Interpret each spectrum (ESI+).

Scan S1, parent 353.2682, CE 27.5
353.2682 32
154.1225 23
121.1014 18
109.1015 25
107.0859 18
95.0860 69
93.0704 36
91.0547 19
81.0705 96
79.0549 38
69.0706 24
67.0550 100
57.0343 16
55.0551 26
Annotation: Probably MG 18:3, C21H36O4, as [M+H]+.
Fragment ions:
  353.2682 = C21H37O4+ (precursor)
  121.1014 = C9H13+
  109.1015 = C8H13+
  107.0859 = C8H11+
  95.0860 = C7H11+
  93.0704 = C7H9+
  91.0547 = C7H7+
  81.0705 = C6H9+
  79.0549 = C6H7+
  69.0706 = C5H9+
  67.0550 = C5H7+
  57.0343 = C3H5O+
  55.0551 = C4H7+

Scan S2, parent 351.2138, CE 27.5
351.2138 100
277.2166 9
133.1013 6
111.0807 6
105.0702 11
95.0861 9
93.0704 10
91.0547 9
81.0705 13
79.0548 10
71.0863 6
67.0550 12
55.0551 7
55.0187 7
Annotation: Best ion formula, uncertain: C18H32NaO5+. This spectrum alone may not be enough to confirm it.
Fragment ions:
  351.2138 = C18H32NaO5+ (precursor)
  277.2166 = C18H29O2+ (loss of H3NaO3)
  133.1013 = C10H13+
  111.0807 = C7H11O+
  105.0702 = C8H9+
  95.0861 = C7H11+
  93.0704 = C7H9+
  91.0547 = C7H7+
  81.0705 = C6H9+
  79.0548 = C6H7+
  71.0863 = C5H11+
  67.0550 = C5H7+
  55.0551 = C4H7+
  55.0187 = C3H3O+

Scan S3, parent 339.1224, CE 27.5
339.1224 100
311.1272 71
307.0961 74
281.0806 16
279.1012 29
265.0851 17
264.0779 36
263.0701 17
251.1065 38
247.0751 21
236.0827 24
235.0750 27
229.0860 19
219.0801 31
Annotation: Composition C20H19O5+; not identified further.
Fragment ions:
  339.1224 = C20H19O5+ (precursor)
  281.0806 = C17H13O4+ (loss of C3H6O)
  279.1012 = C18H15O3+ (loss of C2H4O2)
  264.0779 = C17H12O3+•
  263.0701 = C17H11O3+ (loss of C3H8O2)
  251.1065 = C17H15O2+ (loss of C3H4O3)
  247.0751 = C17H11O2+ (loss of C3H8O3)
  236.0827 = C16H12O2+•
  235.0750 = C16H11O2+
  229.0860 = C14H13O3+
  219.0801 = C16H11O+

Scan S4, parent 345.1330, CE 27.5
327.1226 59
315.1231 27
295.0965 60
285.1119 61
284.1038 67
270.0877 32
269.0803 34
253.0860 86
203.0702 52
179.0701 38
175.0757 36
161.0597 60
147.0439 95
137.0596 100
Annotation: Precursor loses H2O to 327.1226, CH2O to 315.1231, C2H4O2 to 285.1119.

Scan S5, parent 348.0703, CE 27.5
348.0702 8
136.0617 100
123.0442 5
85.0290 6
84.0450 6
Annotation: Likely adenosine 5'-monophosphate, Nc1ncnc2c1ncn2C1OC(COP(=O)(O)O)C(O)C1O (C10H14N5O7P, [M+H]+). Class: Purine nucleotides.
Chance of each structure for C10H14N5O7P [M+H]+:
  adenosine 5'-monophosphate, Nc1ncnc2c1ncn2C1OC(COP(=O)(O)O)C(O)C1O (0.76)
  2'-Adenylic acid, Nc1ncnc2c1ncn2C1OC(CO)C(O)C1OP(=O)(O)O (0.05)
  3'-AMP, Nc1ncnc2c1ncn2C1OC(CO)C(OP(=O)(O)O)C1O (0.04)
  7-(5-O-phosphono-ribofuranosyl)-7H-purin-2-amine, N=c1nc2ncn(C3OC(COP(=O)(O)O)C(O)C3O)c2c[nH]1 (0.03)
  something else (0.12)
Fragment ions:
  348.0702 = C10H15N5O7P+ (precursor)
  136.0617 = C5H6N5+ protonated adenine
  85.0290 = C4H5O2+
  84.0450 = C4H6NO+

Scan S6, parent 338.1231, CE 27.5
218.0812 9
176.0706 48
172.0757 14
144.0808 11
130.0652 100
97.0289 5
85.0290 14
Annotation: Tentatively N-glucopyranosyl indole-3-acetic acid, O=C(O)Cc1cn(C2OC(CO)C(O)C(O)C2O)c2ccccc12 (C16H19NO7, [M+H]+).
Chance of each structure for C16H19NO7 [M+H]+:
  N-glucopyranosyl indole-3-acetic acid, O=C(O)Cc1cn(C2OC(CO)C(O)C(O)C2O)c2ccccc12 (0.67)
  something else (0.33)
Fragment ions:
  218.0812 = C12H12NO3+
  176.0706 = C10H10NO2+
  172.0757 = C11H10NO+
  144.0808 = C10H10N+
  130.0652 = C9H8N+
  97.0289 = C5H5O2+
  85.0290 = C4H5O2+

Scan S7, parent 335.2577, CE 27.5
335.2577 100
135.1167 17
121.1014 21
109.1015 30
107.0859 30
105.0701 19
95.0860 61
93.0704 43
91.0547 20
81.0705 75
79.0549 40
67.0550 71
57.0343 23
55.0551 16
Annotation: A weak lead: MG 18:3, C21H36O4, [M+H-H2O]+.
Fragment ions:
  335.2577 = C21H35O3+ (precursor)
  135.1167 = C10H15+
  121.1014 = C9H13+
  109.1015 = C8H13+
  107.0859 = C8H11+
  105.0701 = C8H9+
  95.0860 = C7H11+
  93.0704 = C7H9+
  91.0547 = C7H7+
  81.0705 = C6H9+
  79.0549 = C6H7+
  67.0550 = C5H7+
  57.0343 = C3H5O+
  55.0551 = C4H7+

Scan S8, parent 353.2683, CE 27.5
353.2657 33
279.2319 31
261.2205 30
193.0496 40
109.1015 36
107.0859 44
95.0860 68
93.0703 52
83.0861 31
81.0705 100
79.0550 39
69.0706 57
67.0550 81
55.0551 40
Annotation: A weak lead: MG 18:3, C21H36O4, [M+H]+.
Fragment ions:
  353.2657 = C21H37O4+ (precursor)
  279.2319 = C18H31O2+ (loss of C3H6O2)
  109.1015 = C8H13+
  107.0859 = C8H11+
  95.0860 = C7H11+
  93.0703 = C7H9+
  83.0861 = C6H11+
  81.0705 = C6H9+
  79.0550 = C6H7+
  69.0706 = C5H9+
  67.0550 = C5H7+
  55.0551 = C4H7+

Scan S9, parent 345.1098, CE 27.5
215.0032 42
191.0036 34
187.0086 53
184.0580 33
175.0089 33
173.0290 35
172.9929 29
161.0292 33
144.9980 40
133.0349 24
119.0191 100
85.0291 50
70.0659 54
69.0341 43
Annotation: Small ions: 69.0341 C4H5O+.

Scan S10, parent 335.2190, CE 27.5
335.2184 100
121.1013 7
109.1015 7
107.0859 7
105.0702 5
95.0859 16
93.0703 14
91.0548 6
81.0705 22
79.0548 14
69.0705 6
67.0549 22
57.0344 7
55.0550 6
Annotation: Ion C18H32NaO4+, likely [M+Na]+ of C18H32O4; structure open.
Fragment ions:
  335.2184 = C18H32NaO4+ (precursor)
  121.1013 = C9H13+
  109.1015 = C8H13+
  107.0859 = C8H11+
  105.0702 = C8H9+
  95.0859 = C7H11+
  93.0703 = C7H9+
  91.0548 = C7H7+
  81.0705 = C6H9+
  79.0548 = C6H7+
  69.0705 = C5H9+
  67.0549 = C5H7+
  57.0344 = C3H5O+
  55.0550 = C4H7+

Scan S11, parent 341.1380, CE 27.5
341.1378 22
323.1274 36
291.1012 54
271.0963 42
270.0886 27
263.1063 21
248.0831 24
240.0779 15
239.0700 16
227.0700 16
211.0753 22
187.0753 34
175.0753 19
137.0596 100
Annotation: Tentatively pinoresinol, COc1cc(C2OCC3C(c4ccc(O)c(OC)c4)OCC23)ccc1O (C20H22O6, [M+H-H2O]+). Class: Furanoid lignans.
Chance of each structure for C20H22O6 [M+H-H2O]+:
  pinoresinol, COc1cc(C2OCC3C(c4ccc(O)c(OC)c4)OCC23)ccc1O (0.70)
  COc1cc(C2c3cc(O)c(OC)cc3CC3C(O)OCC23)ccc1O (0.07)
  COc1ccc(C2OCC3C(c4ccc(O)c(OC)c4)OCC23)cc1O (0.05)
  COc1cc(C2c3cc(O)c(OC)cc3C(O)C3COCC23)ccc1O (0.04)
  COc1ccc(C2OCC3C(c4ccc(OC)c(O)c4)OCC23)cc1O (0.03)
  something else (0.11)
Fragment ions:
  341.1378 = C20H21O5+ (precursor)
  291.1012 = C19H15O3+ (loss of CH6O2)
  271.0963 = C16H15O4+ (loss of C4H6O)
  270.0886 = C16H14O4+•
  263.1063 = C18H15O2+ (loss of C2H6O3)
  248.0831 = C17H12O2+•
  240.0779 = C15H12O3+•
  239.0700 = C15H11O3+
  227.0700 = C14H11O3+
  211.0753 = C14H11O2+
  187.0753 = C12H11O2+
  175.0753 = C11H11O2+
  137.0596 = C8H9O2+

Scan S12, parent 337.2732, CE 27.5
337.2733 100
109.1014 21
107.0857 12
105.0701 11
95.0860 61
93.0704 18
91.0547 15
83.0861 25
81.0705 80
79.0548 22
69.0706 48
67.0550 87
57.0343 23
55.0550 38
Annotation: Probably MG 18:2, C21H38O4, as [M+H-H2O]+.
Fragment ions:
  337.2733 = C21H37O3+ (precursor)
  109.1014 = C8H13+
  107.0857 = C8H11+
  105.0701 = C8H9+
  95.0860 = C7H11+
  93.0704 = C7H9+
  91.0547 = C7H7+
  83.0861 = C6H11+
  81.0705 = C6H9+
  79.0548 = C6H7+
  69.0706 = C5H9+
  67.0550 = C5H7+
  57.0343 = C3H5O+
  55.0550 = C4H7+

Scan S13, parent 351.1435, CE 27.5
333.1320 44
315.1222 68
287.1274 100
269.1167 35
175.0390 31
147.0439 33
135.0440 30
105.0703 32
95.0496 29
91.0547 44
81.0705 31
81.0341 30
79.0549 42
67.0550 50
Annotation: Ion C18H23O7+, likely [M+H]+ of C18H22O7; structure open.
Fragment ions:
  287.1274 = C17H19O4+ (loss of CH2O2 + H2O)
  175.0390 = C10H7O3+
  147.0439 = C9H7O2+
  135.0440 = C8H7O2+
  105.0703 = C8H9+
  95.0496 = C6H7O+
  91.0547 = C7H7+
  81.0705 = C6H9+
  81.0341 = C5H5O+
  79.0549 = C6H7+
  67.0550 = C5H7+

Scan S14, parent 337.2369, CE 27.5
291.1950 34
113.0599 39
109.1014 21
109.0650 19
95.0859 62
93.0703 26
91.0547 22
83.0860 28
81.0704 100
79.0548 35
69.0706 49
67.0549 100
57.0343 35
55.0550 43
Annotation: Ion C20H33O4+, likely [M+H]+ of C20H32O4; structure open.
Fragment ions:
  113.0599 = C6H9O2+
  109.1014 = C8H13+
  109.0650 = C7H9O+
  95.0859 = C7H11+
  93.0703 = C7H9+
  91.0547 = C7H7+
  83.0860 = C6H11+
  81.0704 = C6H9+
  79.0548 = C6H7+
  69.0706 = C5H9+
  67.0549 = C5H7+
  57.0343 = C3H5O+
  55.0550 = C4H7+

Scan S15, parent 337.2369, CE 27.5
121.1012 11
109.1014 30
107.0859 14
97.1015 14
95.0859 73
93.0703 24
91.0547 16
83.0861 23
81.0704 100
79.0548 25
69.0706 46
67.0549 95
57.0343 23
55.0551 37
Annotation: Ion C20H33O4+, likely [M+H]+ of C20H32O4; structure open.
Fragment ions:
  121.1012 = C9H13+
  109.1014 = C8H13+
  107.0859 = C8H11+
  97.1015 = C7H13+
  95.0859 = C7H11+
  93.0703 = C7H9+
  91.0547 = C7H7+
  83.0861 = C6H11+
  81.0704 = C6H9+
  79.0548 = C6H7+
  69.0706 = C5H9+
  67.0549 = C5H7+
  57.0343 = C3H5O+
  55.0551 = C4H7+

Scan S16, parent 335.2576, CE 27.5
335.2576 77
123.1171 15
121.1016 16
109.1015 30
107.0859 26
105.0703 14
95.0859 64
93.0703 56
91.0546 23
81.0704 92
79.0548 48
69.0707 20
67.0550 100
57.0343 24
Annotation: A weak lead: MG 18:3, C21H36O4, [M+H-H2O]+.
Fragment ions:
  335.2576 = C21H35O3+ (precursor)
  123.1171 = C9H15+
  121.1016 = C9H13+
  109.1015 = C8H13+
  107.0859 = C8H11+
  105.0703 = C8H9+
  95.0859 = C7H11+
  93.0703 = C7H9+
  91.0546 = C7H7+
  81.0704 = C6H9+
  79.0548 = C6H7+
  69.0707 = C5H9+
  67.0550 = C5H7+
  57.0343 = C3H5O+

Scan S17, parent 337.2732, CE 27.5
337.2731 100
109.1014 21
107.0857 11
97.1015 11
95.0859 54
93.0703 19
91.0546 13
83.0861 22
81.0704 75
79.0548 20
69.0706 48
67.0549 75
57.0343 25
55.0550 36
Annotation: Probably MG 18:2, C21H38O4, as [M+H-H2O]+.
Fragment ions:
  337.2731 = C21H37O3+ (precursor)
  109.1014 = C8H13+
  107.0857 = C8H11+
  97.1015 = C7H13+
  95.0859 = C7H11+
  93.0703 = C7H9+
  91.0546 = C7H7+
  83.0861 = C6H11+
  81.0704 = C6H9+
  79.0548 = C6H7+
  69.0706 = C5H9+
  67.0549 = C5H7+
  57.0343 = C3H5O+
  55.0550 = C4H7+

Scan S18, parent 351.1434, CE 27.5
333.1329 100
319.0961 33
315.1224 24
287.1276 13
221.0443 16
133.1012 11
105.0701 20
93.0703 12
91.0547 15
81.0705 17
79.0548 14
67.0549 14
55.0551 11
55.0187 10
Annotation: Ion C18H23O7+, likely [M+H]+ of C18H22O7; structure open.
Fragment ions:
  315.1224 = C18H19O5+ (loss of 2 H2O)
  287.1276 = C17H19O4+ (loss of CH2O2 + H2O)
  221.0443 = C11H9O5+
  133.1012 = C10H13+
  105.0701 = C8H9+
  93.0703 = C7H9+
  91.0547 = C7H7+
  81.0705 = C6H9+
  79.0548 = C6H7+
  67.0549 = C5H7+
  55.0551 = C4H7+
  55.0187 = C3H3O+

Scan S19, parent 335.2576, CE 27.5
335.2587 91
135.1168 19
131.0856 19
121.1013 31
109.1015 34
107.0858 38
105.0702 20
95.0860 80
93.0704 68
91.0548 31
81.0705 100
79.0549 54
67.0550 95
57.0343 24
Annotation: A weak lead: MG 18:3, C21H36O4, [M+H-H2O]+.
Fragment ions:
  335.2587 = C21H35O3+ (precursor)
  135.1168 = C10H15+
  131.0856 = C10H11+
  121.1013 = C9H13+
  109.1015 = C8H13+
  107.0858 = C8H11+
  105.0702 = C8H9+
  95.0860 = C7H11+
  93.0704 = C7H9+
  91.0548 = C7H7+
  81.0705 = C6H9+
  79.0549 = C6H7+
  67.0550 = C5H7+
  57.0343 = C3H5O+

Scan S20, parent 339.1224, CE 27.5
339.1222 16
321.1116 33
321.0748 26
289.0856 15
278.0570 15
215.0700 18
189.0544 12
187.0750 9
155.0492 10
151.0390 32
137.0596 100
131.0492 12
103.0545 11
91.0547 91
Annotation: Ion C20H19O5+, likely [M+H]+ of C20H18O5; structure open.
Chance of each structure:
  Acutissimalignan b, COc1cc(C=C2C(=O)OCC2Cc2ccc(O)c(OC)c2)ccc1O as [M+H-H2O]+ (0.05)
  COc1cc(C=C2CC(=Cc3ccc(O)c(OC)c3)C2=O)ccc1O as [M+H]+ (in silico) (0.05)
  COc1cc(C=CCC(=Cc2ccc(O)c(OC)c2)C(=O)O)ccc1O as [M+H-H2O]+ (0.04)
  something else (0.86)
Fragment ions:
  339.1222 = C20H19O5+ (precursor)
  289.0856 = C19H13O3+ (loss of CH6O2)
  278.0570 = C17H10O4+•
  215.0700 = C13H11O3+
  189.0544 = C11H9O3+
  187.0750 = C12H11O2+
  155.0492 = C11H7O+
  151.0390 = C8H7O3+
  137.0596 = C8H9O2+
  131.0492 = C9H7O+
  103.0545 = C8H7+
  91.0547 = C7H7+

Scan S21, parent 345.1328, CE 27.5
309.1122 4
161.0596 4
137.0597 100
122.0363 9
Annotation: Ion C19H21O6+, likely [M+H]+ of C19H20O6; structure open.
Fragment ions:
  309.1122 = C19H17O4+ (loss of 2 H2O)
  161.0596 = C10H9O2+
  137.0597 = C8H9O2+

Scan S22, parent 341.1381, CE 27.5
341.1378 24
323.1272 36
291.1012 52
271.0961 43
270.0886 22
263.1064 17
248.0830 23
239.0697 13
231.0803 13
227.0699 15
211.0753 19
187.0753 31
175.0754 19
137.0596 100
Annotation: Tentatively pinoresinol, COc1cc(C2OCC3C(c4ccc(O)c(OC)c4)OCC23)ccc1O (C20H22O6, [M+H-H2O]+).
Chance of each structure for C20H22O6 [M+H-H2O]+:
  pinoresinol, COc1cc(C2OCC3C(c4ccc(O)c(OC)c4)OCC23)ccc1O (0.69)
  COc1cc(C2c3cc(O)c(OC)cc3CC3C(O)OCC23)ccc1O (0.08)
  COc1cc(C2c3cc(O)c(OC)cc3C(O)C3COCC23)ccc1O (0.07)
  something else (0.16)
Fragment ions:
  341.1378 = C20H21O5+ (precursor)
  291.1012 = C19H15O3+ (loss of CH6O2)
  271.0961 = C16H15O4+ (loss of C4H6O)
  270.0886 = C16H14O4+•
  263.1064 = C18H15O2+ (loss of C2H6O3)
  248.0830 = C17H12O2+•
  231.0803 = C17H11O+
  227.0699 = C14H11O3+
  211.0753 = C14H11O2+
  187.0753 = C12H11O2+
  175.0754 = C11H11O2+
  137.0596 = C8H9O2+

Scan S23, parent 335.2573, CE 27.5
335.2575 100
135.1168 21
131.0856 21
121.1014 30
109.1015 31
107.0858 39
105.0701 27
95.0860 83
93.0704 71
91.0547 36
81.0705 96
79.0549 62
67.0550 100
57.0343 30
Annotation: A weak lead: MG 18:3, C21H36O4, [M+H-H2O]+.
Fragment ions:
  335.2575 = C21H35O3+ (precursor)
  135.1168 = C10H15+
  131.0856 = C10H11+
  121.1014 = C9H13+
  109.1015 = C8H13+
  107.0858 = C8H11+
  105.0701 = C8H9+
  95.0860 = C7H11+
  93.0704 = C7H9+
  91.0547 = C7H7+
  81.0705 = C6H9+
  79.0549 = C6H7+
  67.0550 = C5H7+
  57.0343 = C3H5O+

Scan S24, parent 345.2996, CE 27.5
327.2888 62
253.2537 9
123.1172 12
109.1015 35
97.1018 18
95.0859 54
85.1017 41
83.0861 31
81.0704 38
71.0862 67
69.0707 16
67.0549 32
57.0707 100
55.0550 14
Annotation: Probably MG 17:0, C20H40O4, as [M+H]+.
Fragment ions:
  253.2537 = C17H33O+ (loss of C3H8O3)
  123.1172 = C9H15+
  109.1015 = C8H13+
  97.1018 = C7H13+
  95.0859 = C7H11+
  85.1017 = C6H13+
  83.0861 = C6H11+
  81.0704 = C6H9+
  71.0862 = C5H11+
  69.0707 = C5H9+
  67.0549 = C5H7+
  57.0707 = C4H9+
  55.0550 = C4H7+

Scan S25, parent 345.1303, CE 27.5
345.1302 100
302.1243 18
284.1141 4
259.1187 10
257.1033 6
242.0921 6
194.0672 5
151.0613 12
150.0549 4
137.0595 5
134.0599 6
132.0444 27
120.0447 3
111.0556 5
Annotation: Precursor loses HNCO to 302.1243. Small ions: 151.0613 C6H7N4O+, 150.0549 C8H8NO2+, 134.0599 C8H8NO+, 132.0444 C8H6NO+, 111.0556 C5H7N2O+.

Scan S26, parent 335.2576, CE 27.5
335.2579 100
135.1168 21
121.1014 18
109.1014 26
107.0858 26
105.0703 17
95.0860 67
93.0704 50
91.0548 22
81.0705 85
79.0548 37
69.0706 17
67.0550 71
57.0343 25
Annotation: A weak lead: MG 18:3, C21H36O4, [M+H-H2O]+.
Fragment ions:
  335.2579 = C21H35O3+ (precursor)
  135.1168 = C10H15+
  121.1014 = C9H13+
  109.1014 = C8H13+
  107.0858 = C8H11+
  105.0703 = C8H9+
  95.0860 = C7H11+
  93.0704 = C7H9+
  91.0548 = C7H7+
  81.0705 = C6H9+
  79.0548 = C6H7+
  69.0706 = C5H9+
  67.0550 = C5H7+
  57.0343 = C3H5O+

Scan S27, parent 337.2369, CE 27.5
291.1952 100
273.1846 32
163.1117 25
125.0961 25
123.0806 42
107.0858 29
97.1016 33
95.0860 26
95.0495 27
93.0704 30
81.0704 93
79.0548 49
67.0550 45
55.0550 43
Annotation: Ion C20H33O4+, likely [M+H]+ of C20H32O4; structure open.
Fragment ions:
  291.1952 = C18H27O3+ (loss of C2H6O)
  273.1846 = C18H25O2+ (loss of C2H8O2)
  163.1117 = C11H15O+
  125.0961 = C8H13O+
  123.0806 = C8H11O+
  107.0858 = C8H11+
  97.1016 = C7H13+
  95.0860 = C7H11+
  95.0495 = C6H7O+
  93.0704 = C7H9+
  81.0704 = C6H9+
  79.0548 = C6H7+
  67.0550 = C5H7+
  55.0550 = C4H7+

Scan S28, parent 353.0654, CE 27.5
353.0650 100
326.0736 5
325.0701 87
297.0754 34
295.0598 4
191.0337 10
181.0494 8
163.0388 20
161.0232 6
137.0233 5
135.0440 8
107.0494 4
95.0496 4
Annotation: Best ion formula, uncertain: C19H13O7+.

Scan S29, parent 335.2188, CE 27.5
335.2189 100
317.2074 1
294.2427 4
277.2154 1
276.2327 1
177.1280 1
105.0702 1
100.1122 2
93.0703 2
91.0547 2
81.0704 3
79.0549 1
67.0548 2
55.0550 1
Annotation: Best ion formula, uncertain: C18H32NaO4+.
Fragment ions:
  335.2189 = C18H32NaO4+ (precursor)
  277.2154 = C16H30NaO2+ (loss of C2H2O2)
  177.1280 = C12H17O+
  105.0702 = C8H9+
  93.0703 = C7H9+
  91.0547 = C7H7+
  81.0704 = C6H9+
  79.0549 = C6H7+
  67.0548 = C5H7+
  55.0550 = C4H7+

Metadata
Study organism: Passiflora edulis
Instrument: Q Exactive
Data set: Reference metabolome of Passiflora edulis, several tissues, redundant spectra removed
